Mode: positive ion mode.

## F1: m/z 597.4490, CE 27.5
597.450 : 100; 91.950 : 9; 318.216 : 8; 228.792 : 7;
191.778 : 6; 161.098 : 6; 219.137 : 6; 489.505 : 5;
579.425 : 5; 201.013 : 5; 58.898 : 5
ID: Tentative composition C36H62NaO5+. This ion alone may not settle the call. Elutes at 4.8 min.

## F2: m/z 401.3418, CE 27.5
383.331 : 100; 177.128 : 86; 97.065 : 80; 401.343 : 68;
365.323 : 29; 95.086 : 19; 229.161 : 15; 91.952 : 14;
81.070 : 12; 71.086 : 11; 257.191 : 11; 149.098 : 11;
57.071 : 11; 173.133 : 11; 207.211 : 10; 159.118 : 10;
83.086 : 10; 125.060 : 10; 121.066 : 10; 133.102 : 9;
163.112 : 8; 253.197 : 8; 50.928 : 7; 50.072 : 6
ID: Ion C27H45O2+, likely [M+H]+ of C27H44O2; structure open. Elutes at 5.0 min.
Assigned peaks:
- 57.071: C4H9+
- 71.086: C5H11+
- 81.070: C6H9+
- 83.086: C6H11+
- 95.086: C7H11+
- 97.065: C6H9O+
- 121.066: C8H9O+
- 125.060: C7H9O2+
- 133.102: C10H13+
- 149.098: C10H13O+
- 159.118: C12H15+
- 163.112: C11H15O+
- 173.133: C13H17+
- 177.128: C12H17O+
- 207.211: C15H27+
- 229.161: C16H21O+
- 257.191: C18H25O+
- 365.323: C27H41+ loss of 2 H2O
- 383.331: C27H43O+ loss of H2O
- 401.343: precursor
Structure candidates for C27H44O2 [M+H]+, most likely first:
- 7-alpha-hydroxy-4-cholesten-3-one, CC(C)CCCC(C)C1CCC2C3C(O)CC4=CC(=O)CCC4(C)C3CCC12C, p=0.30
- CC(C)CCCC(C)C1CCC2C3CC(O)C4=CC(O)=CCC4(C)C3CCC12C, p=0.18
- CC(CO)CCCC(C)C(C)C1(C)CCC2C(=CCC3=CC(=O)CCC32C)C1C, p=0.14
- CC(C)CCCC(C)C1CC(O)C2C3CC=C4CC(=O)CCC4(C)C3CCC12C, p=0.11
- not listed, p=0.27

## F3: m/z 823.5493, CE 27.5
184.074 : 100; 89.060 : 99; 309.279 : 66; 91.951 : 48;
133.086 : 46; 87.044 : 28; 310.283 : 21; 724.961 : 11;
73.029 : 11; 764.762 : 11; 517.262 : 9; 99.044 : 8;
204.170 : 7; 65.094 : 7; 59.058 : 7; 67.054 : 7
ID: Small ions: 89.060 C4H9O2+, 87.044 C4H7O2+, 73.029 C3H5O2+. Often a marker: 89.060 (polyethylene glycol unit); isomers are possible. No formula scored well. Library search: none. Elutes at 5.8 min.

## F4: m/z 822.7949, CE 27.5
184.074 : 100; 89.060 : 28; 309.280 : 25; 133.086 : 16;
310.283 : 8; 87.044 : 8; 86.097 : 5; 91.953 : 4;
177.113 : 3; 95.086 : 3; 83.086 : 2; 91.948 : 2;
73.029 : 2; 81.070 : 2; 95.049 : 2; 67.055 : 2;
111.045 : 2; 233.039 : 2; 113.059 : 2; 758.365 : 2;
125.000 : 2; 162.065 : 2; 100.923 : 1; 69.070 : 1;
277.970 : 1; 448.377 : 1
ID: Small ions: 89.060 C4H9O2+, 87.044 C4H7O2+. Often a marker: 89.060 (polyethylene glycol unit); isomers are possible. No formula scored well. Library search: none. The spectrum may be mixed. Elutes at 6.0 min.

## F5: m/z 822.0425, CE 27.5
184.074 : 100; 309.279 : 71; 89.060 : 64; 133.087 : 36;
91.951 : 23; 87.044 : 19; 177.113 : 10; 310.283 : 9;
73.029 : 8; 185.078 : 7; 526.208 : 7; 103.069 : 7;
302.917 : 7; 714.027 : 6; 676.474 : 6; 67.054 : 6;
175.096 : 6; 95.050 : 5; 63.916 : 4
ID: Small ions: 89.060 C4H9O2+, 87.044 C4H7O2+, 73.029 C3H5O2+. Often a marker: 89.060 (polyethylene glycol unit); isomers are possible. No formula scored well. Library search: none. The spectrum may be mixed. Elutes at 6.0 min.

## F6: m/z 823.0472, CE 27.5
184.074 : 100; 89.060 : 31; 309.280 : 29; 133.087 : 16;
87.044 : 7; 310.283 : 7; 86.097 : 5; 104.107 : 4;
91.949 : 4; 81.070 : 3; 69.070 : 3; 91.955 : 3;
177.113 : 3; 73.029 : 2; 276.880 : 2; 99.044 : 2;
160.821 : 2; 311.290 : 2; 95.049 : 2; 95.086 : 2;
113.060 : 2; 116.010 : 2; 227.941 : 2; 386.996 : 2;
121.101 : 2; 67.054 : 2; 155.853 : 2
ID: Small ions: 89.060 C4H9O2+, 87.044 C4H7O2+. Often a marker: 89.060 (polyethylene glycol unit); isomers are possible. No formula scored well. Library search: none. The spectrum may be mixed. Elutes at 6.0 min.

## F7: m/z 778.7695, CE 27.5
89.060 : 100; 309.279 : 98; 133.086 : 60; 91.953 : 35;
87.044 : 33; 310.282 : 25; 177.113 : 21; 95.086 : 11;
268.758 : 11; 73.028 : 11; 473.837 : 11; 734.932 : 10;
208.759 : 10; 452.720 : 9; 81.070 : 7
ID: Small ions: 95.086 C7H11+, 89.060 C4H9O2+, 87.044 C4H7O2+, 81.070 C6H9+, 73.028 C3H5O2+. Often a marker: 89.060 (polyethylene glycol unit); isomers are possible. No formula scored well. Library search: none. The spectrum may be mixed. Elutes at 6.1 min.

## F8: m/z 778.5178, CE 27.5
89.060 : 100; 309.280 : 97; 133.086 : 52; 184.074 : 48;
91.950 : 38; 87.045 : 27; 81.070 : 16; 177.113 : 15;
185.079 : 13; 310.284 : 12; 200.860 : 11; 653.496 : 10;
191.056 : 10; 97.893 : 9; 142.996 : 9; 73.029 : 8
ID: Tentative composition C44H75NO8P+. What was isolated is the M+2 isotope of that ion. The spectrum may be mixed. Elutes at 6.3 min.

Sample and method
Organism or sample type: Mus musculus
Mass spectrometer: Thermo Q Exactive Orbitrap
Study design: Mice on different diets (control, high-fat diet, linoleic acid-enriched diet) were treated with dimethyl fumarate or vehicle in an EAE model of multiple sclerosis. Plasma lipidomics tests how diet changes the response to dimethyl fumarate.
Run details: medium: high-fat diet; material: blood plasma; treatment: vehicle; chromatography: Reversed phase; Thermo Acclaim C30 (150 x 2.1mm,3um); diet: HFD
Data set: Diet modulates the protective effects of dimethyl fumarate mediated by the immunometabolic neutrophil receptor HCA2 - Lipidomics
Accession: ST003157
